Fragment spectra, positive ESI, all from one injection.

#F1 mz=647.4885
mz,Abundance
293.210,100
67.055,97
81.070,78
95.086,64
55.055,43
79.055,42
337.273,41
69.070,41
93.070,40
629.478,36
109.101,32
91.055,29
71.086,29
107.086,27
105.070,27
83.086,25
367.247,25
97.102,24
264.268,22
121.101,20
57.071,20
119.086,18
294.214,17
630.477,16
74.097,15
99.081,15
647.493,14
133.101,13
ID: Precursor loses H2O to 629.478. By mass alone: 133.101 C10H13+, 121.101 C9H13+, 119.086 C9H11+, 109.101 C8H13+, 107.086 C8H11+, 105.070 C8H9+, 99.081 C6H11O+, 97.102 C7H13+, 95.086 C7H11+, 93.070 C7H9+, 91.055 C7H7+, 83.086 C6H11+, 81.070 C6H9+, 79.055 C6H7+, 74.097 C4H12N+, 71.086 C5H11+, 69.070 C5H9+, 67.055 C5H7+, 57.071 C4H9+, 55.055 C4H7+. Retention time: 218 s.

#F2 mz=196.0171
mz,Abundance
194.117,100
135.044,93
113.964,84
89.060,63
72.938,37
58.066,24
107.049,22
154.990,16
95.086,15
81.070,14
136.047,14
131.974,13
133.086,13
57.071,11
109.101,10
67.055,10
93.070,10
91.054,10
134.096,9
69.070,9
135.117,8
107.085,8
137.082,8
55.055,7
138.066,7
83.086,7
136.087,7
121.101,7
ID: By mass alone: 107.049 C7H7O+, 91.054 C7H7+. Retention time: 217 s.

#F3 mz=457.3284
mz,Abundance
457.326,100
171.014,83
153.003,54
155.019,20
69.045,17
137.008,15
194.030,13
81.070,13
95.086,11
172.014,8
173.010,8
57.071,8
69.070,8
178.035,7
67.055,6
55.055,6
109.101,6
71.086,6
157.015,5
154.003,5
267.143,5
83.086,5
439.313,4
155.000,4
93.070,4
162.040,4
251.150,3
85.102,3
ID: By mass alone: 109.101 C8H13+, 95.086 C7H11+, 83.086 C6H11+, 81.070 C6H9+, 71.086 C5H11+, 69.070 C5H9+, 69.045 C3H5N2+, 67.055 C5H7+, 57.071 C4H9+, 55.055 C4H7+. Retention time: 212 s.

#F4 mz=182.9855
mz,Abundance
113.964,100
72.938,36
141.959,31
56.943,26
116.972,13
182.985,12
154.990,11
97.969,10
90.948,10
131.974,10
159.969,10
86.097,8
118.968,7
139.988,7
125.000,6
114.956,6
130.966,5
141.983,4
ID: Likely inorganic or metal-containing ion. Retention time: 224 s.

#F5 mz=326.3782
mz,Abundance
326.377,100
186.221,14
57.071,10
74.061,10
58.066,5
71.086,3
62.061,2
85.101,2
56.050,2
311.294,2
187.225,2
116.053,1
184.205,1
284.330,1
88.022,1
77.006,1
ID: [M]+ of C22H48N; probably Didecyl-dimethylammonium, CCCCCCCCCC[N+](C)(C)CCCCCCCCCC or a near isomer. Retention time: 216 s.
Ranked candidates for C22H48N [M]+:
Didecyl-dimethylammonium, CCCCCCCCCC[N+](C)(C)CCCCCCCCCC: 0.79
something else: 0.21
Peak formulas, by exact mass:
57.071 C4H9+
58.066 C3H8N+
71.086 C5H11+
85.101 C6H13+
184.205 C12H26N+ loss of C10H22
186.221 C12H28N+ loss of C10H20
326.377 C22H48N+ (precursor)

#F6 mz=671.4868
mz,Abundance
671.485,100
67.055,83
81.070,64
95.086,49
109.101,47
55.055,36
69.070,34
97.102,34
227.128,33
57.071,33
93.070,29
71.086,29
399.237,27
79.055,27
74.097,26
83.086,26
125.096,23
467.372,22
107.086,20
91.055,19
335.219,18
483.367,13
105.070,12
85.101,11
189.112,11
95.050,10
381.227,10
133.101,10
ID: By mass alone: 133.101 C10H13+, 109.101 C8H13+, 107.086 C8H11+, 105.070 C8H9+, 97.102 C7H13+, 95.086 C7H11+, 95.050 C6H7O+, 93.070 C7H9+, 91.055 C7H7+, 85.101 C6H13+, 83.086 C6H11+, 81.070 C6H9+, 79.055 C6H7+, 74.097 C4H12N+, 71.086 C5H11+, 69.070 C5H9+, 67.055 C5H7+, 57.071 C4H9+, 55.055 C4H7+. Retention time: 214 s.

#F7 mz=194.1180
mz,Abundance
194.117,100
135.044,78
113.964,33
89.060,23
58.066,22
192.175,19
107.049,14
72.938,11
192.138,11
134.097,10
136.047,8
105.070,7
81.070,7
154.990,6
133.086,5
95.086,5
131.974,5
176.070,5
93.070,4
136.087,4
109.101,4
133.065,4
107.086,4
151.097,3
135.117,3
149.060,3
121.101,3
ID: Likely formula C11H15NO2 ([M+H]+, ion C11H16NO2+). Retention time: 222 s.
Peak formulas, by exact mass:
58.066 C3H8N+ loss of C8H8O2
81.070 C6H9+ loss of C5H7NO2
93.070 C7H9+ loss of C4H7NO2
95.086 C7H11+ loss of C4H5NO2
105.070 C8H9+ loss of C3H7NO2
107.049 C7H7O+ loss of C4H9NO
107.086 C8H11+ loss of C3H5NO2
109.101 C8H13+ loss of C3H3NO2
121.101 C9H13+ loss of C2H3NO2
133.065 C9H9O+ loss of C2H7NO
134.097 C9H12N+ loss of C2H4O2
135.044 C8H7O2+ loss of C3H9N
135.117 C10H15+ loss of CHNO2
149.060 C9H9O2+ loss of C2H7N
194.117 C11H16NO2+ (precursor)

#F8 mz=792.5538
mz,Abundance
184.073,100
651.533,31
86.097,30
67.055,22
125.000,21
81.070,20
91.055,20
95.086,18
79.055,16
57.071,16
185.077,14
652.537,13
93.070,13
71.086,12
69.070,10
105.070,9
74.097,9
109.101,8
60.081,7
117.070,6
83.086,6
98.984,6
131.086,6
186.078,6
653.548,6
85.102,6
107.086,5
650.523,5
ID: Best ion formula, uncertain: C45H79NO8P+. Retention time: 210 s.
Peak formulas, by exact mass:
57.071 C4H9+
60.081 C3H10N+
67.055 C5H7+
69.070 C5H9+
71.086 C5H11+
74.097 C4H12N+
79.055 C6H7+
81.070 C6H9+
83.086 C6H11+
85.102 C6H13+
86.097 C5H12N+
91.055 C7H7+
93.070 C7H9+
95.086 C7H11+
98.984 H4O4P+
105.070 C8H9+
107.086 C8H11+
109.101 C8H13+
117.070 C9H9+
125.000 C2H6O4P+
131.086 C10H11+
184.073 C5H15NO4P+

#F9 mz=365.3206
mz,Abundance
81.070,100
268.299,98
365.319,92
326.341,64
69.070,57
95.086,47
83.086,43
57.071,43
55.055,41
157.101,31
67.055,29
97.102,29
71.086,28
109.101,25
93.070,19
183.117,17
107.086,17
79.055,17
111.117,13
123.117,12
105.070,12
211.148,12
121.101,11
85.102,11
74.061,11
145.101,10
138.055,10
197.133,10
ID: Composition C27H41+; not identified further. A better scan would help confirm this. Retention time: 213 s.
Ranked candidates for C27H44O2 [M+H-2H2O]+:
CC(C)=CCCC(C)C1CCC2C3C(O)C=C4CC(O)CCC4(C)C3CCC12C: 0.07
cholesta-5,7-dien-3beta,25-diol, CC(CCCC(C)(C)O)C1CCC2C3=CC=C4CC(O)CCC4(C)C3CCC21C: 0.03
something else: 0.90
Peak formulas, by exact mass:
55.055 C4H7+
57.071 C4H9+
67.055 C5H7+
69.070 C5H9+
71.086 C5H11+
79.055 C6H7+
81.070 C6H9+
83.086 C6H11+
85.102 C6H13+
93.070 C7H9+
95.086 C7H11+
97.102 C7H13+
105.070 C8H9+
107.086 C8H11+
109.101 C8H13+
111.117 C8H15+
121.101 C9H13+
123.117 C9H15+
145.101 C11H13+
157.101 C12H13+
183.117 C14H15+ loss of C13H26
197.133 C15H17+ loss of C12H24
211.148 C16H19+ loss of C11H22
365.319 C27H41+ (precursor)

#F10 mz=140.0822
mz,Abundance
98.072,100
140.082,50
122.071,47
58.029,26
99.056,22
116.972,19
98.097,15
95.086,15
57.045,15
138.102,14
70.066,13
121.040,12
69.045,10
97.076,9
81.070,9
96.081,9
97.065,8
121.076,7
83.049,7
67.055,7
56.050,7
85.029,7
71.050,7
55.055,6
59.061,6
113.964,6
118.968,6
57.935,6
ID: Likely formula C6H9N3O ([M+H]+, ion C6H10N3O+). Retention time: 208 s.
Peak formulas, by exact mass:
55.055 C4H7+ loss of C2H3N3O
56.050 C3H6N+ loss of C3H4N2O
57.045 C2H5N2+ loss of C4H5NO
58.029 C2H4NO+ loss of C4H6N2
59.061 C2H7N2+ loss of C4H3NO
67.055 C5H7+ loss of CH3N3O
69.045 C3H5N2+ loss of C3H5NO
70.066 C4H8N+ loss of C2H2N2O
71.050 C4H7O+ loss of C2H3N3
83.049 C5H7O+ loss of CH3N3
97.076 C5H9N2+ loss of HNCO
98.072 C4H8N3+ loss of C2H2O
99.056 C4H7N2O+ loss of C2H3N
122.071 C6H8N3+ loss of H2O
140.082 C6H10N3O+ (precursor)

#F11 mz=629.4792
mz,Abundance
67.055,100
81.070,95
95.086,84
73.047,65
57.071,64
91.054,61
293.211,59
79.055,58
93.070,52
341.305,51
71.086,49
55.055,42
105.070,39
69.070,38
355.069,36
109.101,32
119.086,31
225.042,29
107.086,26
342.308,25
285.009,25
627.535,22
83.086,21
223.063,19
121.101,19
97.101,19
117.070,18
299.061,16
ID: Best ion formula, uncertain: C37H66NaO6+. Retention time: 221 s.
Peak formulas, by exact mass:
55.055 C4H7+
57.071 C4H9+
67.055 C5H7+
69.070 C5H9+
71.086 C5H11+
79.055 C6H7+
81.070 C6H9+
83.086 C6H11+
91.054 C7H7+
93.070 C7H9+
95.086 C7H11+
97.101 C7H13+
105.070 C8H9+
107.086 C8H11+
109.101 C8H13+
117.070 C9H9+
119.086 C9H11+
121.101 C9H13+
341.305 C21H41O3+

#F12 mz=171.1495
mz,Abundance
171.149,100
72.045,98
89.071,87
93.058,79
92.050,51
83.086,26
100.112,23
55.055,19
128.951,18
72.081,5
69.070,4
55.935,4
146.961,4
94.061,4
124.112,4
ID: Likely formula C9H18N2O ([M+H]+, ion C9H19N2O+). Retention time: 215 s.
Peak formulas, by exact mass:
55.055 C4H7+ loss of C5H12N2O
69.070 C5H9+ loss of C4H10N2O
72.045 C3H6NO+ loss of C6H13N
72.081 C4H10N+ loss of C5H9NO
83.086 C6H11+ loss of C3H8N2O
89.071 C3H9N2O+ loss of C6H10
92.050 C6H6N+ loss of C3H13NO
93.058 C6H7N+•
100.112 C6H14N+ loss of C3H5NO
124.112 C8H14N+ loss of CH5NO
171.149 C9H19N2O+ (precursor)

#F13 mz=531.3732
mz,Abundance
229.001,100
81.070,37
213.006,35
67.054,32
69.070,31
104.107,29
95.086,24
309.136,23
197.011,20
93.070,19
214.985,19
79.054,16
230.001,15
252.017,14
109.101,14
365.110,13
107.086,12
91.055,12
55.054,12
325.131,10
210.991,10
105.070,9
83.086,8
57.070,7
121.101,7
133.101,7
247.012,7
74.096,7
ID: By mass alone: 133.101 C10H13+, 121.101 C9H13+, 109.101 C8H13+, 107.086 C8H11+, 105.070 C8H9+, 104.107 C5H14NO+, 95.086 C7H11+, 93.070 C7H9+, 91.055 C7H7+, 83.086 C6H11+, 81.070 C6H9+, 79.054 C6H7+, 74.096 C4H12N+, 69.070 C5H9+, 67.054 C5H7+, 57.070 C4H9+, 55.054 C4H7+. Retention time: 219 s.

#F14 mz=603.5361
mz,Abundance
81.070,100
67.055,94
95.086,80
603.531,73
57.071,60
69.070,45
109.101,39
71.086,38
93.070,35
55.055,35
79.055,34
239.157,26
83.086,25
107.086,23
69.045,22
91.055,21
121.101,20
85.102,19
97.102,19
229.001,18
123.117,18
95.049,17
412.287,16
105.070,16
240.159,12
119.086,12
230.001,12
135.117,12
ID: Formula candidates: C39H71O4+ (score 0.85, explains 88%). The first would be C39H70O4 as [M+H]+. If C39H71O4+: assigned ions: 135.117 C10H15+, 123.117 C9H15+, 121.101 C9H13+, 119.086 C9H11+, 109.101 C8H13+, 107.086 C8H11+, 105.070 C8H9+, 97.102 C7H13+, 95.086 C7H11+, 95.049 C6H7O+, 93.070 C7H9+, 91.055 C7H7+, 85.102 C6H13+, 83.086 C6H11+, 81.070 C6H9+, 79.055 C6H7+, 71.086 C5H11+, 69.070 C5H9+, 67.055 C5H7+, 57.071 C4H9+, 55.055 C4H7+. Retention time: 210 s.

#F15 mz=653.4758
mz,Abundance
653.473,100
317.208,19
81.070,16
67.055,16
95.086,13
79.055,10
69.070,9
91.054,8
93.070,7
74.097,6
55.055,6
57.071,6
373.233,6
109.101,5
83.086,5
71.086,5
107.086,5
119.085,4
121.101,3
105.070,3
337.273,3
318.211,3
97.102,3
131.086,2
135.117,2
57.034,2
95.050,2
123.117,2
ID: Best ion formula, uncertain: C39H66NaO6+. Retention time: 228 s.
Peak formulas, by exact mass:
55.055 C4H7+
57.034 C3H5O+
57.071 C4H9+
67.055 C5H7+
69.070 C5H9+
71.086 C5H11+
79.055 C6H7+
81.070 C6H9+
83.086 C6H11+
91.054 C7H7+
93.070 C7H9+
95.050 C6H7O+
95.086 C7H11+
97.102 C7H13+
105.070 C8H9+
107.086 C8H11+
109.101 C8H13+
119.085 C9H11+
121.101 C9H13+
123.117 C9H15+
131.086 C10H11+
135.117 C10H15+
337.273 C19H38NaO3+
653.473 C39H66NaO6+ (precursor)

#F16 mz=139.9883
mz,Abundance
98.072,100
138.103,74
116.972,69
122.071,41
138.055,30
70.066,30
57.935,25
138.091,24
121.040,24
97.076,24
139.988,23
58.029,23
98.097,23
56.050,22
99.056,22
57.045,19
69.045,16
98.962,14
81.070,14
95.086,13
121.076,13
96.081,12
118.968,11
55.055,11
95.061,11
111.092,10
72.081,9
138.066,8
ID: Likely inorganic or metal-containing ion. A better scan would help confirm this. Retention time: 217 s.

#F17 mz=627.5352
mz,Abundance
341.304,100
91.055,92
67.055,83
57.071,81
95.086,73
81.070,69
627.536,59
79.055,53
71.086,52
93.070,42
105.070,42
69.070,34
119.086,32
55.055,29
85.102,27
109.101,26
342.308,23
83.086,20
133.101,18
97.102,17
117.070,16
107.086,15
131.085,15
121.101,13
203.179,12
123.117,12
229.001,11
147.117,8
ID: Best ion formula, uncertain: C41H71O4+. Retention time: 225 s.
Peak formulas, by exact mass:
55.055 C4H7+
57.071 C4H9+
67.055 C5H7+
69.070 C5H9+
71.086 C5H11+
79.055 C6H7+
81.070 C6H9+
83.086 C6H11+
85.102 C6H13+
91.055 C7H7+
93.070 C7H9+
95.086 C7H11+
97.102 C7H13+
105.070 C8H9+
107.086 C8H11+
109.101 C8H13+
117.070 C9H9+
119.086 C9H11+
121.101 C9H13+
123.117 C9H15+
131.085 C10H11+
133.101 C10H13+
147.117 C11H15+
203.179 C15H23+
627.536 C41H71O4+ (precursor)

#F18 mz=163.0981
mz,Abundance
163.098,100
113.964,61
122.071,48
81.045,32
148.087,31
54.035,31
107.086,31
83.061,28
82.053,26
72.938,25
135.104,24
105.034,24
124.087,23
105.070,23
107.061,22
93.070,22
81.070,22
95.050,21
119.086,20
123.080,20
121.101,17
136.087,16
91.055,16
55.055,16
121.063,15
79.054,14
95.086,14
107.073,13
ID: Best ion formula, uncertain: C8H11N4+. Retention time: 209 s.
Peak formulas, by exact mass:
54.035 C3H4N+ loss of C5H7N3
55.055 C4H7+ loss of C4H4N4
79.054 C6H7+ loss of C2H4N4
81.045 C4H5N2+ loss of C4H6N2
81.070 C6H9+ loss of C2H2N4
83.061 C4H7N2+ loss of C4H4N2
107.061 C6H7N2+ loss of C2H4N2
107.073 C7H9N+•
121.063 C6H7N3+•
122.071 C6H8N3+ loss of C2H3N
123.080 C6H9N3+•
124.087 C6H10N3+ loss of C2HN
136.087 C7H10N3+ loss of HCN
163.098 C8H11N4+ (precursor)

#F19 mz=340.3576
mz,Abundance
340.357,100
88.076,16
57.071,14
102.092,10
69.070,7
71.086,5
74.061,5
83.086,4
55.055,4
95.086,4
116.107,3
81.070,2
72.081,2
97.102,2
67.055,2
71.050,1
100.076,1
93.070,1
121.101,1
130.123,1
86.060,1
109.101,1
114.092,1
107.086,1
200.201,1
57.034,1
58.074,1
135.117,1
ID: Tentatively Docosanamide, CCCCCCCCCCCCCCCCCCCCCC(N)=O or a related isomer (C22H45NO, [M+H]+). Retention time: 211 s.
Ranked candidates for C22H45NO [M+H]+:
Docosanamide, CCCCCCCCCCCCCCCCCCCCCC(N)=O: 0.63
something else: 0.37
Peak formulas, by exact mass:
55.055 C4H7+
57.034 C3H5O+
57.071 C4H9+
67.055 C5H7+
69.070 C5H9+
71.050 C4H7O+
71.086 C5H11+
72.081 C4H10N+
74.061 C3H8NO+
81.070 C6H9+
83.086 C6H11+
86.060 C4H8NO+
88.076 C4H10NO+
93.070 C7H9+
95.086 C7H11+
97.102 C7H13+
100.076 C5H10NO+
102.092 C5H12NO+
107.086 C8H11+
109.101 C8H13+
114.092 C6H12NO+
116.107 C6H14NO+
121.101 C9H13+
130.123 C7H16NO+
135.117 C10H15+
200.201 C12H26NO+ loss of C10H20
340.357 C22H46NO+ (precursor)

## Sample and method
Instrument: Q Exactive Plus
Study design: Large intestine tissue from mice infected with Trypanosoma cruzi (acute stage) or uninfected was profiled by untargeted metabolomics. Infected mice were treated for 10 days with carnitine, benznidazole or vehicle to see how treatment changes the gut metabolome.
Sample: run type: standard; method: C8 reverse phase, positive mode ddMS2, Q Exactive Plus
Dataset: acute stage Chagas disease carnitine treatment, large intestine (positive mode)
